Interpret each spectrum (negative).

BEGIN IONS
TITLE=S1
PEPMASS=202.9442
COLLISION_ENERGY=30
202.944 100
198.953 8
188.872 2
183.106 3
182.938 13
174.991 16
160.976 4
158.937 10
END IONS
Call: Likely inorganic or metal-containing ion. RT 1.5 min.

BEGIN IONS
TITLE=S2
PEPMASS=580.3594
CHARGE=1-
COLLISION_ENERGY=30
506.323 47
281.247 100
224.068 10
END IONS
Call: A weak lead: LPC 18:1, C26H52NO7P, [M+CH3COO]-. RT 1.5 min.
Assigned peaks: 224.068 = C7H15NO5P-; 281.247 = C18H33O2-; 506.323 = C25H49NO7P- (C3H6O2 lost)

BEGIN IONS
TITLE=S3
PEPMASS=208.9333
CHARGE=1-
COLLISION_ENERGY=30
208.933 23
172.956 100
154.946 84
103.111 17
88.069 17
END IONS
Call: Ion formula probably C7H4Cl3O-. A better scan would help confirm this. RT 1.5 min.
Assigned peaks: 172.956 = C7H3Cl2O- (HCl lost); 208.933 = precursor

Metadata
Sample origin: Homo sapiens
Instrument: Thermo Q Exactive Plus Orbitrap
Method: CSH, negative mode
Time: time point 7
Material: jejunum lumen supernatant
Run details: factor: Time point 7
Data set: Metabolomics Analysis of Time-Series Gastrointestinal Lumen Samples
